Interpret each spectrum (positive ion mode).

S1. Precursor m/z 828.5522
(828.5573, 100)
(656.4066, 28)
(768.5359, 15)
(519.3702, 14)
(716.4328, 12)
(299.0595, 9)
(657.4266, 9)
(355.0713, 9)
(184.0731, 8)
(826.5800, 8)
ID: Ion formula probably C46H80NNaO8P+. This spectrum alone may not be enough to confirm it. Estimated probability 0.62. RT = 11.2 min

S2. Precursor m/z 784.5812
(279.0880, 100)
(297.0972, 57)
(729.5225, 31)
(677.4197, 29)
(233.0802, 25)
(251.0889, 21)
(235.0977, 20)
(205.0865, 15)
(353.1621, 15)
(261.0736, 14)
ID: Ion formula probably C44H83NO8P+. A better scan would help confirm this. RT = 12.6 min

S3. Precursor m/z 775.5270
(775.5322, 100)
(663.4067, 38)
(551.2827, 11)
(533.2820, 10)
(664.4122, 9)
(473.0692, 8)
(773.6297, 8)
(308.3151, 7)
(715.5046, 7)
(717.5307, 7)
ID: Ion formula probably C43H77NaO8P+. Another ion of the same compound would help confirm this. RT = 11.6 min

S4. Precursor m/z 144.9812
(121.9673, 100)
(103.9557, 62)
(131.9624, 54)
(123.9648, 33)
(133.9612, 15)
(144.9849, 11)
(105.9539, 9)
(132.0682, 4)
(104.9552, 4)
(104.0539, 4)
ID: Likely inorganic or metal-containing ion. Estimated probability 0.80. RT = 13.9 min

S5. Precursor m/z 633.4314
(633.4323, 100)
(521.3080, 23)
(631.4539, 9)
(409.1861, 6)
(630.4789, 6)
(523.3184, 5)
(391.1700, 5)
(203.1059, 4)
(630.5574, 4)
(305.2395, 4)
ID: Ion formula probably C35H62NaO8+. A better scan would help confirm this. RT = 11.4 min

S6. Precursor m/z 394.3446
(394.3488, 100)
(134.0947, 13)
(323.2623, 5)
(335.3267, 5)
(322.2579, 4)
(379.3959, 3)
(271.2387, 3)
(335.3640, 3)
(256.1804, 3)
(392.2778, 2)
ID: Ion formula probably C28H44N+. RT = 11.3 min

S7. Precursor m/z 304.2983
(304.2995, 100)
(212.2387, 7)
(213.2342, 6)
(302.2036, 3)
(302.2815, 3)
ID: Ion formula probably C21H38N+. RT = 11.4 min

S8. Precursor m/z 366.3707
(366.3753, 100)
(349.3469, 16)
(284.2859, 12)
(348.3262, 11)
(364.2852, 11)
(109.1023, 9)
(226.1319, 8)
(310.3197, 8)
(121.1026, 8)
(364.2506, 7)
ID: The ion is C24H48NO+. A better scan would help confirm this. RT = 11.4 min

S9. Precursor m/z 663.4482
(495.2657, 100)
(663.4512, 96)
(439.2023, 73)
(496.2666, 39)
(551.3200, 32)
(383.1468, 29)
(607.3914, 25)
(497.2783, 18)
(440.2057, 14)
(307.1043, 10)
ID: [M+H]+ of C42H63O4P, probably Tris(2,4-di-tert-butylphenyl)phosphate, CC(C)(C)c1ccc(OP(=O)(Oc2ccc(C(C)(C)C)cc2C(C)(C)C)Oc2ccc(C(C)(C)C)cc2C(C)(C)C)c(C(C)(C)C)c1. Class: Organic phosphoric acids and derivatives. Estimated probability 0.84. RT = 12.8 min.
Chance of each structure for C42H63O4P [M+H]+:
  Tris(2,4-di-tert-butylphenyl)phosphate, CC(C)(C)c1ccc(OP(=O)(Oc2ccc(C(C)(C)C)cc2C(C)(C)C)Oc2ccc(C(C)(C)C)cc2C(C)(C)C)c(C(C)(C)C)c1 84%
  something else 16%

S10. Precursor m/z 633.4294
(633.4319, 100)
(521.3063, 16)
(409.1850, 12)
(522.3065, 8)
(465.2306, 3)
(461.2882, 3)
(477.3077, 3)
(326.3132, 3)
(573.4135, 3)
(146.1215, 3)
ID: Ion formula probably C35H62NaO8+. A better scan would help confirm this. Estimated probability 0.73. RT = 11.4 min

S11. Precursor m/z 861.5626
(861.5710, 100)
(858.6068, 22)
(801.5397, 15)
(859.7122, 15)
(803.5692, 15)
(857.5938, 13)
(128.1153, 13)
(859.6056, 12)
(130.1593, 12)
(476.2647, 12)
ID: Neutral losses: C2H4O2 to 801.5397. Small ions: 130.1593 C8H20N+. RT = 11.9 min

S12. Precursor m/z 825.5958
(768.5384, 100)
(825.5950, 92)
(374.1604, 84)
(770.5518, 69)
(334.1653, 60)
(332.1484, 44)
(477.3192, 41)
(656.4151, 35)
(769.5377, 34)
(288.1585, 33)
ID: Neutral losses: C4H8 to 769.5377. RT = 11.6 min

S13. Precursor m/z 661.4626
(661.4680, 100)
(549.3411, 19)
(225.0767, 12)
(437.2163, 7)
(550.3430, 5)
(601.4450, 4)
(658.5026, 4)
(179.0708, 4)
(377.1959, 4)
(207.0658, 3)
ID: Ion formula probably C37H66NaO8+. Estimated probability 0.57. RT = 11.8 min

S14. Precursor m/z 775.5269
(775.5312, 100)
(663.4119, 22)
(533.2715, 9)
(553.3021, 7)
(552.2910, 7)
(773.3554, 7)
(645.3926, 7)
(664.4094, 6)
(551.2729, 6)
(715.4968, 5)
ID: Ion formula probably C43H77NaO8P+. Another ion of the same compound would help confirm this. RT = 11.6 min

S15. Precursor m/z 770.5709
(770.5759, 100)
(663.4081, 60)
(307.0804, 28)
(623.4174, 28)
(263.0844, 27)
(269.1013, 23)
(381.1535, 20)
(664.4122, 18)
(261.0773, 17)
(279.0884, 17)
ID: Ion formula probably C43H81NO8P+. RT = 11.7 min

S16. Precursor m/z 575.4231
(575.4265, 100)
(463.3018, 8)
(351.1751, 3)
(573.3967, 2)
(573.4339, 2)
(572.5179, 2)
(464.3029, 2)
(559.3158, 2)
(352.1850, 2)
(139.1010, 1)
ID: Ion formula probably C33H60NaO6+. A better scan would help confirm this. RT = 12.0 min

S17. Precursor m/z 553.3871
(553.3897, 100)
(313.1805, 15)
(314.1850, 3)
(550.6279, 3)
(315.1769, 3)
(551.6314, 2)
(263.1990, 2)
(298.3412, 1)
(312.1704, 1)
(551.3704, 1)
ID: Ion formula probably C30H58NaO5S+. Estimated probability 0.71. RT = 11.5 min.
Chance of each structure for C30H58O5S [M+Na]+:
  Didodecyl 3,3'-sulphinylbispropionate, CCCCCCCCCCCCOC(=O)CC[S+]([O-])CCC(=O)OCCCCCCCCCCCC 37%
  something else 63%

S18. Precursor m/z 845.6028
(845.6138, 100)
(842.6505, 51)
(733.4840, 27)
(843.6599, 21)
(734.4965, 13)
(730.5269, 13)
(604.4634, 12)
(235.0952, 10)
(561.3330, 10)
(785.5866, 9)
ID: Neutral losses: C2H4O2 to 785.5866. RT = 13.7 min

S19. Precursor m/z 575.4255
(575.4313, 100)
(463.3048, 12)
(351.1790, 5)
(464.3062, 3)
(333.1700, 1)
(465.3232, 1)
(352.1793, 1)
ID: C33H60NaO6+; most likely C33H60O6 as [M+Na]+. No structure assigned. A better scan would help confirm this. Estimated probability 0.72. RT = 12.0 min.
Chance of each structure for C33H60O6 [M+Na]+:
  tris(2-ethylhexyl) cyclohexane-1,2,4-tricarboxylate, CCCCC(CC)COC(=O)C1CCC(C(=O)OCC(CC)CCCC)C(C(=O)OCC(CC)CCCC)C1 22%
  tris(2-ethylhexyl) cyclohexane-1,3,5-tricarboxylate, CCCCC(CC)COC(=O)C1CC(C(=O)OCC(CC)CCCC)CC(C(=O)OCC(CC)CCCC)C1 7%
  tris(2-ethylhexyl) cyclohexane-1,2,3-tricarboxylate, CCCCC(CC)COC(=O)C1CCCC(C(=O)OCC(CC)CCCC)C1C(=O)OCC(CC)CCCC 3%
  something else 68%

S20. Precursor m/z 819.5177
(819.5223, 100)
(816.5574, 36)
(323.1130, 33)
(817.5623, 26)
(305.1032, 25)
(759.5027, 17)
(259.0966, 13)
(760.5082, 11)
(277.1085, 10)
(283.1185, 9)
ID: Peaks explained: 305.1032 C16H17O6+, 283.1185 C14H19O6+, 277.1085 C15H17O5+. C44H76NaO12+; most likely C44H76O12 as [M+Na]+. No structure assigned. Estimated probability 0.77. RT = 11.4 min

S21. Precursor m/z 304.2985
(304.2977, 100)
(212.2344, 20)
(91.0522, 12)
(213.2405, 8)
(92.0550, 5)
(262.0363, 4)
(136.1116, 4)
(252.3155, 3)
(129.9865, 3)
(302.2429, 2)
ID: Ion formula probably C21H38N+. A better scan would help confirm this. RT = 14.1 min

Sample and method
Species: Tunicata
Instrument: Bruker Maxis qTOF
Preparation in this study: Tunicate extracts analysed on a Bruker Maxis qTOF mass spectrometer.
Study design: Extracts of South African tunicates were profiled by LC-MS/MS for molecular networking. The runs are individual collected specimens with no designed comparison.
Sample metadata: material: tunicate extract; method: Bruker Maxis qTOF; setting: South Africa marine collection
Data set: South African Tunicate Collection
Repository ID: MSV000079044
